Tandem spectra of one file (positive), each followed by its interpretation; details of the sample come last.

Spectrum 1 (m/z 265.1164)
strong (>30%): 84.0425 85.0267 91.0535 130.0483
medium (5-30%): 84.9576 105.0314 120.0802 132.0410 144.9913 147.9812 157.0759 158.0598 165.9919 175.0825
Likely Phenylacetylglutamine, NC(=O)CCC(NC(=O)Cc1ccccc1)C(=O)O (C13H16N2O4, [M+H]+). A better scan would help confirm this. It comes off at 1.9 min.
Fragment ions: 130.0483: C5H8NO3+; 120.0802: C8H10N+; 91.0535: C7H7+ benzyl/tropylium; 85.0267: C4H5O2+
Ranked candidates for C13H16N2O4 [M+H]+: 0.89 Phenylacetylglutamine, NC(=O)CCC(NC(=O)Cc1ccccc1)C(=O)O; 0.11 none of these

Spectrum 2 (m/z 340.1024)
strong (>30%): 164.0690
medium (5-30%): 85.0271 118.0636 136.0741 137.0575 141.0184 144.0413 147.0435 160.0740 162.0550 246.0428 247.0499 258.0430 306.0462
Ion C15H18NO8+, likely [M+H]+ of C15H17NO8; structure open. It comes off at 2.5 min.
Fragment ions: 164.0690: C9H10NO2+; 160.0740: C10H10NO+; 147.0435: C9H7O2+; 137.0575: C8H9O2+; 136.0741: C8H10NO+; 118.0636: C8H8N+; 85.0271: C4H5O2+

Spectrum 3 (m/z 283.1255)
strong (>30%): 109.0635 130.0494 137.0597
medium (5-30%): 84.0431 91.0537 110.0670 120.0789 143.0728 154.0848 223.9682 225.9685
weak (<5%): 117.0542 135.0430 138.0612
Fragments with one fitting formula: 130.0494 C5H8NO3+, 91.0537 C7H7+, 84.0431 C4H6NO+. Possible markers: 84.0431 (glutamate or glutamine fragment). It comes off at 2.8 min.

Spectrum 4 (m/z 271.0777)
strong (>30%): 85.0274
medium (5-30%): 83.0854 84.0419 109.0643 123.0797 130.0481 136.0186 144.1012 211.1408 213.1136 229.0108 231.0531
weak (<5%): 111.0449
Ion C10H16NaO7+, likely [M+Na]+ of C10H16O7; structure open. Another ion of the same compound would help confirm this. It comes off at 2.9 min.
Fragment ions: 123.0797: C8H11O+; 109.0643: C7H9O+; 85.0274: C4H5O2+; 83.0854: C6H11+

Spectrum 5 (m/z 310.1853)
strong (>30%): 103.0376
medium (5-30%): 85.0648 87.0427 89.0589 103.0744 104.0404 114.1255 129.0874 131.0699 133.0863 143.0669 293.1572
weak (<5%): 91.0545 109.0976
Tentatively C=CCOCCOCCOCCOCCOCC(=O)O (C13H24O7, [M+NH4]+). It comes off at 3.2 min.
Fragment ions: 293.1572: C13H25O7+; 131.0699: C6H11O3+; 103.0744: C5H11O2+; 103.0376: C4H7O3+; 89.0589: C4H9O2+; 87.0427: C4H7O2+; 85.0648: C5H9O+
Ranked candidates for C13H24O7 [M+NH4]+: 0.51 C=CCOCCOCCOCCOCCOCC(=O)O; 0.03 C=CCOCCOCCOCCOCCOC(=O)CO (in silico); 0.46 none of these

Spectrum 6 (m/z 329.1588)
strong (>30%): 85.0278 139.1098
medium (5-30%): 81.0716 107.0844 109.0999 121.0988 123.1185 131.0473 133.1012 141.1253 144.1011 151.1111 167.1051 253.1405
Ion C16H25O7+, likely [M+H]+ of C16H24O7; structure open. It comes off at 3.2 min.
Fragment ions: 253.1405: C14H21O4+; 167.1051: C10H15O2+; 151.1111: C10H15O+; 141.1253: C9H17O+; 139.1098: C9H15O+; 131.0473: C9H7O+; 109.0999: C8H13+; 107.0844: C8H11+; 85.0278: C4H5O2+

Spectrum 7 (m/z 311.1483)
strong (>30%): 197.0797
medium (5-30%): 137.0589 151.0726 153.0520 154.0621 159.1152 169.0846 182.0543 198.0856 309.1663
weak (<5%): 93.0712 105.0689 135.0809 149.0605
Ion C16H23O6+, likely [M+H]+ of C16H22O6; structure open. It comes off at 3.5 min.
Fragment ions: 197.0797: C10H13O4+; 169.0846: C9H13O3+; 159.1152: C12H15+; 137.0589: C8H9O2+; 105.0689: C8H9+
Ranked candidates for C16H22O6 [M+H]+: 0.23 COC1=C(OC)C(=O)C(CCC(C)CCC(=O)O)=C(C)C1=O; 0.14 COc1c(O)c(C)c2c(c1OC)OC(C)(CCC(=O)O)CC2; 0.63 none of these

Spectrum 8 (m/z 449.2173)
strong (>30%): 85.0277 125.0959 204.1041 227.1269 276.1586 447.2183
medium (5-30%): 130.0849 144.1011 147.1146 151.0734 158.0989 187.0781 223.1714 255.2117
Fragments with one fitting formula: 144.1011 C7H14NO2+, 125.0959 C8H13O+, 85.0277 C4H5O2+. It comes off at 3.6 min.

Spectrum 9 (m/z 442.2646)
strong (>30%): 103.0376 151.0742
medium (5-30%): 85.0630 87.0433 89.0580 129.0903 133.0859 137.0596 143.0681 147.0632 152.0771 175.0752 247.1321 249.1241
Best ion formula, uncertain: C19H40NO10+. It comes off at 3.6 min.
Fragment ions: 151.0742: C9H11O2+; 147.0632: C6H11O4+; 143.0681: C7H11O3+; 129.0903: C7H13O2+; 103.0376: C4H7O3+; 89.0580: C4H9O2+; 87.0433: C4H7O2+; 85.0630: C5H9O+
Ranked candidates for C19H36O10 [M+NH4]+: 0.49 C=CCOCCOCCOCCOCCOCCOCCOCCOCC(=O)O; 0.51 none of these

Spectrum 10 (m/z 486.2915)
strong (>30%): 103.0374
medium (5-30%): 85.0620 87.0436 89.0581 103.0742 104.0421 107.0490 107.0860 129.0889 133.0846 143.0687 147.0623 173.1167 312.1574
Fragments with one fitting formula: 107.0490 C7H7O+, 103.0374 C4H7O3+, 89.0581 C4H9O2+, 87.0436 C4H7O2+. Possible markers: 89.0581 (polyethylene glycol unit). It comes off at 3.7 min.

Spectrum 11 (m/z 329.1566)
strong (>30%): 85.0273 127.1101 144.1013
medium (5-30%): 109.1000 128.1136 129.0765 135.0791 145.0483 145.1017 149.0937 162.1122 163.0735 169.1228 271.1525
Fragments with one fitting formula: 144.1013 C7H14NO2+, 109.1000 C8H13+, 85.0273 C4H5O2+. It comes off at 4.2 min.

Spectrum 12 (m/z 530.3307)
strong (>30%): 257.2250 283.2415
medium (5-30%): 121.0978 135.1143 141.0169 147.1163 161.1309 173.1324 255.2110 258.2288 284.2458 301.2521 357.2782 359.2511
Best ion formula, uncertain: C27H48NO9+. A better scan would help confirm this. It comes off at 4.7 min.

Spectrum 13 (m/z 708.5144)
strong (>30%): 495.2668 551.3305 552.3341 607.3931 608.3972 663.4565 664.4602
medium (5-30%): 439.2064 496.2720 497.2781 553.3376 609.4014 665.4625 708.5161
Ranked ion formulas (unconfirmed): C37H75NO9P+ (score 0.54, explains 82%). If right, neutral C37H74NO9P, [M+H]+. Under C37H75NO9P+: assigned ions: 663.4565 C35H68O9P+, 607.3931 C31H60O9P+, 551.3305 C27H52O9P+, 495.2668 C23H44O9P+, 439.2064 C19H36O9P+. It comes off at 10.9 min.

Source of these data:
Organism: Homo sapiens
MS platform: maXis
Run details: material: urine; treatment: storage in freezer for 1 month
Project: Urine Storage Study 5.16.22
Accession: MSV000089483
